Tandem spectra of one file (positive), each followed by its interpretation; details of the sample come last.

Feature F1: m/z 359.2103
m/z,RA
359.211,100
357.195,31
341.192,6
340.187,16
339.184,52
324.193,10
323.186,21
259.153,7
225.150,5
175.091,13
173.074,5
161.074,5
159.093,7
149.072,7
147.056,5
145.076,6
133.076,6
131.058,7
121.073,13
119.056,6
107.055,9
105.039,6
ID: Low-mass fragments fit 145.076 C9H9N2+, 133.076 C8H9N2+. RT = 4.8 min

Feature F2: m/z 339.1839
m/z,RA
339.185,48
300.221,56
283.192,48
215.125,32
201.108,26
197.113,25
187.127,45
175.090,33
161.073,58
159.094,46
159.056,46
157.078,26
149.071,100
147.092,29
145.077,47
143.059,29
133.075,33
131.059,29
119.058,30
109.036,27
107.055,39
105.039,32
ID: Low-mass fragments fit 147.092 C9H11N2+. RT = 4.8 min

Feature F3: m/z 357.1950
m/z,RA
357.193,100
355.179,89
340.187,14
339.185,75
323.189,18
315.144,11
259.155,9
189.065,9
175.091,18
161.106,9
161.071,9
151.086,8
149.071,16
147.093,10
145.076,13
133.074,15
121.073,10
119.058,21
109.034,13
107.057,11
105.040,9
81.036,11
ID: Precursor loses H2O to 339.185. Low-mass fragments fit 151.086 C8H11N2O+, 145.076 C9H9N2+. RT = 4.8 min

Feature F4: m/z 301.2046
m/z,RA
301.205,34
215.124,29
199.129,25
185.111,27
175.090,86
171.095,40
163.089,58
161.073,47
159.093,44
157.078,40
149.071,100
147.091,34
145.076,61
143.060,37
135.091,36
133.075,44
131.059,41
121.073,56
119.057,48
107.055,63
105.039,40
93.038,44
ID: No annotation. RT = 4.8 min

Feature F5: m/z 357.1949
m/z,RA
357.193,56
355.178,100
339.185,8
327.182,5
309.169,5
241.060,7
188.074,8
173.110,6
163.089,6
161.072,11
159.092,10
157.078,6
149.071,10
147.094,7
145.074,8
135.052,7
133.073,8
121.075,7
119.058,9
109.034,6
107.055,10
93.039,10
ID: Low-mass fragments fit 159.092 C10H11N2+. Formula candidates: C17H30N2O4P+ 0.21. RT = 4.8 min

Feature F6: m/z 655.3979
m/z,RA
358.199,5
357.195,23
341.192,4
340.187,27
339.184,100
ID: Ion formula C40H56NaO6+; adduct and structure open. Much of the strong signal is not assigned to this ion. RT = 4.8 min

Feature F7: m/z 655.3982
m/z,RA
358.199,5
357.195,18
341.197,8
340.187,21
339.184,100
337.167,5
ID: Ion formula C40H56NaO6+; adduct and structure open. RT = 4.9 min

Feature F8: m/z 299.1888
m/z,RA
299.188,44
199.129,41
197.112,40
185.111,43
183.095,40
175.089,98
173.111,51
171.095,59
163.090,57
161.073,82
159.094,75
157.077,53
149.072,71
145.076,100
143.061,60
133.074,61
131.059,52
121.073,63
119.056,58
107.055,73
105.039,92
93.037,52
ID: Low-mass fragments fit 143.061 C9H7N2+. RT = 4.9 min

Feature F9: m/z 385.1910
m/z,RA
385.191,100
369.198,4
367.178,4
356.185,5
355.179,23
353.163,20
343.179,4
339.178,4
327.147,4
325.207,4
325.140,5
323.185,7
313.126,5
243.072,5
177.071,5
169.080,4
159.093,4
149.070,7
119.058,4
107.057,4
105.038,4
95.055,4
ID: Precursor loses CH2O to 355.179, CH4O to 353.163, C2H2O to 343.179. RT = 4.9 min

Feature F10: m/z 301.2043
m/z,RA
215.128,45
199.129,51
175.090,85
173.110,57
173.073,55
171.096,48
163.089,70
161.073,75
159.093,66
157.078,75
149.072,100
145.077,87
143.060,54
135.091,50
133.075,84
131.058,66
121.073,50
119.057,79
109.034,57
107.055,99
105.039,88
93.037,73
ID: Not annotated. RT = 5.0 min

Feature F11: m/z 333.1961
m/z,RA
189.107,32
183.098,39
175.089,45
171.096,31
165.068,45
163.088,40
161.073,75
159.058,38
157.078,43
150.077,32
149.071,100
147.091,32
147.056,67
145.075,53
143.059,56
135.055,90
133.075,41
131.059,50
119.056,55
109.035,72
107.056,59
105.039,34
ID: Low-mass fragments fit 147.091 C9H11N2+, 135.055 C7H7N2O+. RT = 5.0 min

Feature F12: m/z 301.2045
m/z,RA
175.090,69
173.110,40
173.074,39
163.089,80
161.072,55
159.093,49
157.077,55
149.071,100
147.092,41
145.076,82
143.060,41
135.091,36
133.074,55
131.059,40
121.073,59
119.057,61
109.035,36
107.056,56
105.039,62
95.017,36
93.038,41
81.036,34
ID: No confident match or formula. RT = 5.0 min

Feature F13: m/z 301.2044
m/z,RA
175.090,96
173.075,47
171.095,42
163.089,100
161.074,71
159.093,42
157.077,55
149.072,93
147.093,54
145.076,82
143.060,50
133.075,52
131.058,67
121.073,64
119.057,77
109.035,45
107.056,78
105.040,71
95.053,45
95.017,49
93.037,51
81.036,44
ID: Low-mass fragments fit 145.076 C9H9N2+. RT = 5.1 min

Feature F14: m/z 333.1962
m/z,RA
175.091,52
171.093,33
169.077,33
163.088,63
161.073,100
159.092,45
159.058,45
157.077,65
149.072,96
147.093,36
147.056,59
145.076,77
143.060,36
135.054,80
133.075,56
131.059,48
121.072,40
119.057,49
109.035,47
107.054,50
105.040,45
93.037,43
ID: Low-mass fragments fit 159.092 C10H11N2+, 145.076 C9H9N2+, 143.060 C9H7N2+. Possible markers: 159.092 (tryptophan immonium). RT = 5.1 min

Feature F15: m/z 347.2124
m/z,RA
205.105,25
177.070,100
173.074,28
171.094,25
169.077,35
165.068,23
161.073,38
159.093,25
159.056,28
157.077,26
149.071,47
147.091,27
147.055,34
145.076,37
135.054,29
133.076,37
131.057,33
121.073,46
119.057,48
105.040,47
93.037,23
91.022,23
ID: Low-mass fragments fit 147.091 C9H11N2+, 147.055 C8H7N2O+, 145.076 C9H9N2+, 133.076 C8H9N2+. RT = 5.1 min

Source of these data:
Mass spectrometer: maXis
Study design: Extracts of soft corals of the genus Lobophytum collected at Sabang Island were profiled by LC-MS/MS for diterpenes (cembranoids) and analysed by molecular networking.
Run type: standard
Data set: Soft Coral Lobophytum in Sabang Island 2020
Accession: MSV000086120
